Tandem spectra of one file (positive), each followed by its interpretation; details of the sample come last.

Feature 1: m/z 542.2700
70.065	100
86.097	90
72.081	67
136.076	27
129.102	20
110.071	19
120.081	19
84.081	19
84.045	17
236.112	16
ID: C25H40N3O10+; most likely C25H39N3O10 as [M+H]+. No structure assigned. Class: Carboxylic acids and derivatives. Confidence 0.83. Eluted at 165 s.
Structure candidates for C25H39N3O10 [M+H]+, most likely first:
- CCC(C)C(NC(=O)C(NCC(=O)C(O)C(O)C(O)CO)C(C)O)C(=O)NC(Cc1ccccc1)C(=O)O (in silico) 0.17
- something else 0.83
Annotated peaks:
- 236.112 = C9H18NO6+
- 136.076 = C8H10NO+
- 120.081 = C8H10N+
- 110.071 = C5H8N3+
- 86.097 = C5H12N+
- 84.081 = C5H10N+
- 84.045 = C4H6NO+
- 72.081 = C4H10N+
- 70.065 = C4H8N+

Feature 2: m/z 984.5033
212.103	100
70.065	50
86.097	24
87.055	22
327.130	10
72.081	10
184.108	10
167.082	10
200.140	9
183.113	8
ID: Best ion formula, uncertain: C52H70N7O12+. This ion alone may not settle the call. Confidence 0.53. Eluted at 165 s.
Annotated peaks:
- 327.130 = C13H19N4O6+
- 212.103 = C9H14N3O3+
- 200.140 = C9H18N3O2+
- 184.108 = C8H14N3O2+
- 183.113 = C9H15N2O2+
- 167.082 = C8H11N2O2+
- 87.055 = C3H7N2O+
- 86.097 = C5H12N+
- 72.081 = C4H10N+
- 70.065 = C4H8N+

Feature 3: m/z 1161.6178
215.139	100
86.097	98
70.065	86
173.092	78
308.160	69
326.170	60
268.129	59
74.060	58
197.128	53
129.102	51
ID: Best ion formula, uncertain: C50H89N12O17S+. Confidence 0.53. Eluted at 167 s.
Annotated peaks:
- 326.170 = C15H24N3O5+
- 308.160 = C15H22N3O4+
- 215.139 = C10H19N2O3+
- 173.092 = C7H13N2O3+
- 86.097 = C5H12N+
- 74.060 = C3H8NO+
- 70.065 = C4H8N+

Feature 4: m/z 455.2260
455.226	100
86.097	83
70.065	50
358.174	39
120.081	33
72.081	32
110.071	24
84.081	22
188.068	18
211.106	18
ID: C22H32N4NaO5+; most likely C22H32N4O5 as [M+Na]+. No structure assigned. Confidence 0.88. Eluted at 168 s.
Annotated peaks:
- 455.226 = precursor
- 358.174 = C17H25N3NaO4+ (loss of C5H7NO)
- 211.106 = C8H16N2NaO3+
- 188.068 = C9H11NNaO2+
- 120.081 = C8H10N+
- 110.071 = C5H8N3+
- 86.097 = C5H12N+
- 84.081 = C5H10N+
- 72.081 = C4H10N+
- 70.065 = C4H8N+

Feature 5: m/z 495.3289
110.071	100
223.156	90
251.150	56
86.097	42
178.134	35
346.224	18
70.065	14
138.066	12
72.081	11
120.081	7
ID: C24H43N6O5+; most likely C24H42N6O5 as [M+H]+. No structure assigned. Confidence 0.86. Eluted at 169 s.
Annotated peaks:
- 346.224 = C18H28N5O2+
- 251.150 = C12H19N4O2+
- 223.156 = C11H19N4O+
- 178.134 = C10H16N3+
- 138.066 = C6H8N3O+
- 120.081 = C8H10N+
- 110.071 = C5H8N3+
- 86.097 = C5H12N+
- 72.081 = C4H10N+
- 70.065 = C4H8N+

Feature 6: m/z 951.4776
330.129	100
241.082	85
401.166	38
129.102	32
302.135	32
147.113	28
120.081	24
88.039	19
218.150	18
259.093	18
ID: Small ions: 147.113 C6H15N2O2+, 120.081 C8H10N+, 88.039 C3H6NO2+. Commonly read as 120.081 (phenylalanine immonium), though other structures fit. Eluted at 169 s.

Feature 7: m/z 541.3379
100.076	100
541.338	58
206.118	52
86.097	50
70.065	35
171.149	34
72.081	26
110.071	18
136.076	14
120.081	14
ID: Small ions: 171.149 C9H19N2O+, 136.076 C8H10NO+, 120.081 C8H10N+, 110.071 C5H8N3+, 100.076 C5H10NO+, 86.097 C5H12N+, 72.081 C4H10N+, 70.065 C4H8N+. Commonly read as 110.071 (histidine immonium), 86.097 (leucine or isoleucine immonium), 70.065 (proline immonium), though other structures fit. Candidate ion formulas, none certain: C30H45N4O5+ 0.16. Eluted at 170 s.

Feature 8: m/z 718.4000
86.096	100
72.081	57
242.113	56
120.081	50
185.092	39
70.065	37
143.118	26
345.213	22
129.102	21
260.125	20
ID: Best ion formula, uncertain: C31H56N7O12+. Confidence 0.69. Eluted at 170 s.
Annotated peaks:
- 345.213 = C15H29N4O5+
- 242.113 = C10H16N3O4+
- 185.092 = C8H13N2O3+
- 143.118 = C7H15N2O+
- 120.081 = C8H10N+
- 86.096 = C5H12N+
- 72.081 = C4H10N+
- 70.065 = C4H8N+

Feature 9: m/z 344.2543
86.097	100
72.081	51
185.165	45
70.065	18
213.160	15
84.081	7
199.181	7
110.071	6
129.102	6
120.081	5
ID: [M+H]+ of C17H33N3O4; a weak lead is Val-Leu-Ile, CCC(C)C(NC(=O)C(CC(C)C)NC(=O)C(N)C(C)C)C(=O)O or something close to it. Confidence 0.51. Eluted at 170 s.
Structure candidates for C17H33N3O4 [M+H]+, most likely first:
- Val-Ile-Ile, CCC(C)C(NC(=O)C(NC(=O)C(N)C(C)C)C(C)CC)C(=O)O 0.06
- Val-Ile-Leu, CCC(C)C(NC(=O)C(N)C(C)C)C(=O)NC(CC(C)C)C(=O)O 0.04
- Val-Leu-Ile, CCC(C)C(NC(=O)C(CC(C)C)NC(=O)C(N)C(C)C)C(=O)O 0.03
- something else 0.87
Annotated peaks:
- 213.160 = C11H21N2O2+
- 199.181 = C11H23N2O+
- 185.165 = C10H21N2O+
- 120.081 = C8H10N+
- 110.071 = C5H8N3+
- 86.097 = C5H12N+
- 84.081 = C5H10N+
- 72.081 = C4H10N+
- 70.065 = C4H8N+

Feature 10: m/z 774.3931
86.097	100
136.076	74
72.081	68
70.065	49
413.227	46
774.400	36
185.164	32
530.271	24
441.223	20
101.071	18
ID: Small ions: 136.076 C8H10NO+, 101.071 C4H9N2O+, 86.097 C5H12N+, 72.081 C4H10N+, 70.065 C4H8N+. Commonly read as 136.076 (tyrosine immonium), 86.097 (leucine or isoleucine immonium), 70.065 (proline immonium), though other structures fit. Eluted at 170 s.

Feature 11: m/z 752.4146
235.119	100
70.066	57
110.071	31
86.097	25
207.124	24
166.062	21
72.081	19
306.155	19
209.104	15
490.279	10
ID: Small ions: 110.071 C5H8N3+, 86.097 C5H12N+, 72.081 C4H10N+, 70.066 C4H8N+. Commonly read as 110.071 (histidine immonium), 86.097 (leucine or isoleucine immonium), 70.066 (proline immonium), though other structures fit. Eluted at 171 s.

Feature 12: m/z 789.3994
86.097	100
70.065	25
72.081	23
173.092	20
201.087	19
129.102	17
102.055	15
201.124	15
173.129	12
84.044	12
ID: Small ions: 173.129 C8H17N2O2+, 173.092 C7H13N2O3+, 102.055 C4H8NO2+, 86.097 C5H12N+, 84.044 C4H6NO+, 72.081 C4H10N+, 70.065 C4H8N+. Commonly read as 86.097 (leucine or isoleucine immonium), 70.065 (proline immonium), though other structures fit. Eluted at 172 s.

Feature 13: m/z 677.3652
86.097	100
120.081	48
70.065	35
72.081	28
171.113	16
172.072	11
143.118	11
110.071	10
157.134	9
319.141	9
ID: Small ions: 172.072 C6H10N3O3+, 171.113 C8H15N2O2+, 157.134 C8H17N2O+, 120.081 C8H10N+, 110.071 C5H8N3+, 86.097 C5H12N+, 72.081 C4H10N+, 70.065 C4H8N+. Commonly read as 120.081 (phenylalanine immonium), 86.097 (leucine or isoleucine immonium), 70.065 (proline immonium), though other structures fit. Eluted at 172 s.

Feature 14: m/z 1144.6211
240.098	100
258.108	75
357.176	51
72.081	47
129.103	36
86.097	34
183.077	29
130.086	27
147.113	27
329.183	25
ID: Small ions: 147.113 C6H15N2O2+, 130.086 C6H12NO2+, 86.097 C5H12N+, 72.081 C4H10N+. Commonly read as 86.097 (leucine or isoleucine immonium), though other structures fit. Eluted at 173 s.

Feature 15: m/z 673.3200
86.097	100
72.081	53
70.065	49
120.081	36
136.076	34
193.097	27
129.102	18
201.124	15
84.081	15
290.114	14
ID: Best ion formula, uncertain: C32H45N6O10+. This ion alone may not settle the call. Confidence 0.64. Eluted at 174 s.
Annotated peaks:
- 290.114 = C14H16N3O4+
- 201.124 = C9H17N2O3+
- 193.097 = C10H13N2O2+
- 136.076 = C8H10NO+
- 120.081 = C8H10N+
- 86.097 = C5H12N+
- 84.081 = C5H10N+
- 72.081 = C4H10N+
- 70.065 = C4H8N+

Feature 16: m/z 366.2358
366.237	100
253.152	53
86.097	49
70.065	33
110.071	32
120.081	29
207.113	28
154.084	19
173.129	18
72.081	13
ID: C17H33N3NaO4+; most likely C17H33N3O4 as [M+Na]+. No structure assigned. Confidence 0.72. Eluted at 174 s.
Annotated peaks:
- 366.237 = precursor
- 253.152 = C11H22N2NaO3+
- 173.129 = C8H17N2O2+
- 154.084 = C6H13NNaO2+
- 120.081 = C8H10N+
- 110.071 = C5H8N3+
- 86.097 = C5H12N+
- 72.081 = C4H10N+
- 70.065 = C4H8N+

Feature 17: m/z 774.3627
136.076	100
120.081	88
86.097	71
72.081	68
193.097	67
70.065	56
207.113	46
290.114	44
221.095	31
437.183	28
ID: Best ion formula, uncertain: C36H52N7O12+. Confidence 0.55. Eluted at 174 s.
Annotated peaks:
- 290.114 = C14H16N3O4+
- 221.095 = C14H11N3+•
- 207.113 = C11H15N2O2+
- 193.097 = C10H13N2O2+
- 136.076 = C8H10NO+
- 120.081 = C8H10N+
- 86.097 = C5H12N+
- 72.081 = C4H10N+
- 70.065 = C4H8N+

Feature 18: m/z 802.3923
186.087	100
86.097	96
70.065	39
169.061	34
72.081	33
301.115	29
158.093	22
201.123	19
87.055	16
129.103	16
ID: Best ion formula, uncertain: C33H56N9O14+. Confidence 0.58. Eluted at 174 s.
Annotated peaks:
- 201.123 = C9H17N2O3+
- 186.087 = C7H12N3O3+
- 169.061 = C7H9N2O3+
- 158.093 = C6H12N3O2+
- 87.055 = C3H7N2O+
- 86.097 = C5H12N+
- 72.081 = C4H10N+
- 70.065 = C4H8N+

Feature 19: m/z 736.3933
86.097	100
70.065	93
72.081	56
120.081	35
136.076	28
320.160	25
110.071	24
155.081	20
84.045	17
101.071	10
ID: Small ions: 155.081 C7H11N2O2+, 136.076 C8H10NO+, 120.081 C8H10N+, 110.071 C5H8N3+, 101.071 C4H9N2O+, 86.097 C5H12N+, 84.045 C4H6NO+, 72.081 C4H10N+, 70.065 C4H8N+. Commonly read as 136.076 (tyrosine immonium), 120.081 (phenylalanine immonium), 110.071 (histidine immonium), though other structures fit. Eluted at 176 s.

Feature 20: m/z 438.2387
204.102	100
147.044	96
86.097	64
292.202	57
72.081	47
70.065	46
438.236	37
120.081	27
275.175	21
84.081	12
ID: Tentatively Dicoumaroyl Spermidine, O=C(C=Cc1ccc(O)cc1)NCCCCNCCCNC(=O)C=Cc1ccc(O)cc1 (C25H31N3O4, [M+H]+). Confidence 0.66. Eluted at 177 s.
Structure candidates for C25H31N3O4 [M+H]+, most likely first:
- Dicoumaroyl Spermidine, O=C(C=Cc1ccc(O)cc1)NCCCCNCCCNC(=O)C=Cc1ccc(O)cc1 0.66
- O=C1CC(c2ccc(O)cc2)NCCCN(C(=O)C=Cc2ccc(O)cc2)CCCCN1 0.05
- NCCCNCCCCN(C(=O)C=Cc1ccc(O)cc1)C(=O)C=Cc1ccc(O)cc1 0.03
- something else 0.26
Annotated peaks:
- 438.236 = precursor
- 292.202 = C16H26N3O2+
- 275.175 = C16H23N2O2+
- 204.102 = C12H14NO2+
- 147.044 = C9H7O2+
- 120.081 = C8H10N+
- 86.097 = C5H12N+
- 84.081 = C5H10N+
- 72.081 = C4H10N+
- 70.065 = C4H8N+

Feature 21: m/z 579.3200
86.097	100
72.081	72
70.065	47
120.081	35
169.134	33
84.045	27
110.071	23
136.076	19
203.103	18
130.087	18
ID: Small ions: 169.134 C9H17N2O+, 136.076 C8H10NO+, 130.087 C6H12NO2+, 120.081 C8H10N+, 110.071 C5H8N3+, 86.097 C5H12N+, 84.045 C4H6NO+, 72.081 C4H10N+, 70.065 C4H8N+. Commonly read as 136.076 (tyrosine immonium), 120.081 (phenylalanine immonium), 110.071 (histidine immonium), though other structures fit. Candidate ion formulas, none certain: C29H47N4O6S+ 0.13. Eluted at 178 s.

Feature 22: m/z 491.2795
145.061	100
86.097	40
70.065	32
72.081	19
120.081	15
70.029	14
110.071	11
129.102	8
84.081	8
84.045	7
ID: Small ions: 145.061 C5H9N2O3+, 120.081 C8H10N+, 110.071 C5H8N3+, 86.097 C5H12N+, 84.081 C5H10N+, 84.045 C4H6NO+, 72.081 C4H10N+, 70.065 C4H8N+, 70.029 C3H4NO+. Commonly read as 120.081 (phenylalanine immonium), 86.097 (leucine or isoleucine immonium), 70.065 (proline immonium), though other structures fit. Candidate ion formulas, none certain: C24H39N6O3S+ 0.11. Eluted at 178 s.

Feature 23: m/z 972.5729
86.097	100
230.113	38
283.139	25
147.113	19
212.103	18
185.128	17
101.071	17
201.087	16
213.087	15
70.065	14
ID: Small ions: 147.113 C6H15N2O2+, 101.071 C4H9N2O+, 86.097 C5H12N+, 70.065 C4H8N+. Commonly read as 86.097 (leucine or isoleucine immonium), though other structures fit. Eluted at 180 s.

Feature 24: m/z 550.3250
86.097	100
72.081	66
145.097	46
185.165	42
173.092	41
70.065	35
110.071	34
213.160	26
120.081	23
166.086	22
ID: C27H44N5O7+; most likely C27H43N5O7 as [M+H]+. No structure assigned. Confidence 0.74. Eluted at 181 s.
Annotated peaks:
- 213.160 = C11H21N2O2+
- 185.165 = C10H21N2O+
- 173.092 = C7H13N2O3+
- 166.086 = C9H12NO2+
- 145.097 = C6H13N2O2+
- 120.081 = C8H10N+
- 110.071 = C5H8N3+
- 86.097 = C5H12N+
- 72.081 = C4H10N+
- 70.065 = C4H8N+

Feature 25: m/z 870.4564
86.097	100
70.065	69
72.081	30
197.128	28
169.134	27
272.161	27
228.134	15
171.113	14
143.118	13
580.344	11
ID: Best ion formula, uncertain: C38H64N9O14+. Confidence 0.58. Eluted at 181 s.
Annotated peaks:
- 272.161 = C12H22N3O4+
- 228.134 = C10H18N3O3+
- 197.128 = C10H17N2O2+
- 171.113 = C8H15N2O2+
- 169.134 = C9H17N2O+
- 143.118 = C7H15N2O+
- 86.097 = C5H12N+
- 72.081 = C4H10N+
- 70.065 = C4H8N+

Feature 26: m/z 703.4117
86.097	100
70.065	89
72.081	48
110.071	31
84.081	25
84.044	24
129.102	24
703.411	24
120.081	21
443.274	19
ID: C32H56N8NaO8+; most likely C32H56N8O8 as [M+Na]+. No structure assigned. This ion alone may not settle the call. Confidence 0.70. Eluted at 182 s.
Annotated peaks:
- 703.411 = precursor
- 120.081 = C8H10N+
- 110.071 = C5H8N3+
- 86.097 = C5H12N+
- 84.081 = C5H10N+
- 84.044 = C4H6NO+
- 72.081 = C4H10N+
- 70.065 = C4H8N+

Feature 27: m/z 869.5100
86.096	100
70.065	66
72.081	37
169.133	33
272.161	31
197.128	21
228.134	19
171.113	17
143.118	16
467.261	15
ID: Small ions: 171.113 C8H15N2O2+, 143.118 C7H15N2O+, 86.096 C5H12N+, 72.081 C4H10N+, 70.065 C4H8N+. Commonly read as 86.096 (leucine or isoleucine immonium), 70.065 (proline immonium), though other structures fit. Eluted at 183 s.

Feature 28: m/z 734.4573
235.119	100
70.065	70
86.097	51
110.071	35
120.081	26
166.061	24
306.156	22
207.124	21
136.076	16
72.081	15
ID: C35H60N9O8+; most likely C35H59N9O8 as [M+H]+. No structure assigned. A better scan would help confirm this. Confidence 0.77. Eluted at 184 s.
Annotated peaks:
- 235.119 = C11H15N4O2+
- 207.124 = C10H15N4O+
- 166.061 = C7H8N3O2+
- 136.076 = C8H10NO+
- 120.081 = C8H10N+
- 110.071 = C5H8N3+
- 86.097 = C5H12N+
- 72.081 = C4H10N+
- 70.065 = C4H8N+

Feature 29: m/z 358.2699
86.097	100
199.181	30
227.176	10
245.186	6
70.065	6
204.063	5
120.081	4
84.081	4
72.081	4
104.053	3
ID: C18H36N3O4+; most likely C18H35N3O4 as [M+H]+. No structure assigned. Confidence 0.98. Eluted at 184 s.
Structure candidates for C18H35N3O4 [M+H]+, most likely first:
- Leu-leu-leu, CC(C)CC(N)C(=O)NC(CC(C)C)C(=O)NC(CC(C)C)C(=O)O 0.15
- Ile-Ile-Ile, CCC(C)C(N)C(=O)NC(C(=O)NC(C(=O)O)C(C)CC)C(C)CC 0.04
- something else 0.81
Annotated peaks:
- 245.186 = C12H25N2O3+
- 227.176 = C12H23N2O2+
- 199.181 = C11H23N2O+
- 120.081 = C8H10N+
- 86.097 = C5H12N+
- 70.065 = C4H8N+

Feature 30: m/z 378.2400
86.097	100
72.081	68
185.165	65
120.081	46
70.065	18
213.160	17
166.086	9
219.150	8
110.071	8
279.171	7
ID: [M+H]+ of C20H31N3O4; a weak lead is Val-Ile-Phe, CCC(C)C(NC(=O)C(N)C(C)C)C(=O)NC(Cc1ccccc1)C(=O)O or something close to it. Class: Polypeptides. Confidence 0.52. Eluted at 185 s.
Structure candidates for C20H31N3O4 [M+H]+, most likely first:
- Val-Leu-Phe, CC(C)CC(NC(=O)C(N)C(C)C)C(=O)NC(Cc1ccccc1)C(=O)O 0.19
- Val-Ile-Phe, CCC(C)C(NC(=O)C(N)C(C)C)C(=O)NC(Cc1ccccc1)C(=O)O 0.08
- something else 0.73
Annotated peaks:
- 279.171 = C15H23N2O3+ (loss of C5H9NO)
- 219.150 = C13H19N2O+
- 213.160 = C11H21N2O2+
- 185.165 = C10H21N2O+
- 166.086 = C9H12NO2+
- 120.081 = C8H10N+
- 110.071 = C5H8N3+
- 86.097 = C5H12N+
- 72.081 = C4H10N+
- 70.065 = C4H8N+

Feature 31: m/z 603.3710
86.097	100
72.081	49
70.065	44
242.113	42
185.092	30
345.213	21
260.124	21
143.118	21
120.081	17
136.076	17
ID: Best ion formula, uncertain: C27H51N6O9+. Confidence 0.62. Eluted at 186 s.
Annotated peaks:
- 345.213 = C15H29N4O5+
- 260.124 = C10H18N3O5+
- 242.113 = C10H16N3O4+
- 185.092 = C8H13N2O3+
- 143.118 = C7H15N2O+
- 136.076 = C8H10NO+
- 120.081 = C8H10N+
- 86.097 = C5H12N+
- 72.081 = C4H10N+
- 70.065 = C4H8N+

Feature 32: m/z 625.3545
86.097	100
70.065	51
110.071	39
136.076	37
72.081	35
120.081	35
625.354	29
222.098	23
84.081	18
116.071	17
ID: Small ions: 136.076 C8H10NO+, 120.081 C8H10N+, 116.071 C5H10NO2+, 110.071 C5H8N3+, 86.097 C5H12N+, 84.081 C5H10N+, 72.081 C4H10N+, 70.065 C4H8N+. Commonly read as 136.076 (tyrosine immonium), 120.081 (phenylalanine immonium), 110.071 (histidine immonium), though other structures fit. Candidate ion formulas, none certain: C29H49N6O9+ 0.21. Eluted at 187 s.

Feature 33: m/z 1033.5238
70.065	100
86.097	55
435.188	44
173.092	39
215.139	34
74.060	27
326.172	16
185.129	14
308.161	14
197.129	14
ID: Small ions: 173.092 C7H13N2O3+, 86.097 C5H12N+, 74.060 C3H8NO+, 70.065 C4H8N+. Commonly read as 86.097 (leucine or isoleucine immonium), 70.065 (proline immonium), though other structures fit. Eluted at 187 s.

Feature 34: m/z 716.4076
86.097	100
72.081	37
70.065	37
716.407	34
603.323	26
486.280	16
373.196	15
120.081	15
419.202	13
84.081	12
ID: C32H55N9NaO8+; most likely C32H55N9O8 as [M+Na]+. No structure assigned. This ion alone may not settle the call. Confidence 0.85. Eluted at 188 s.
Annotated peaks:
- 716.407 = precursor
- 603.323 = C26H44N8NaO7+
- 120.081 = C8H10N+
- 86.097 = C5H12N+
- 84.081 = C5H10N+
- 72.081 = C4H10N+
- 70.065 = C4H8N+

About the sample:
Species: Mus musculus
Mass spectrometer: Q Exactive
Extract: methanol-water (1:1)
Material: caecum
Method: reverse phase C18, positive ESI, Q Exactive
Study: ABX 3D Mouse Plates 1-16
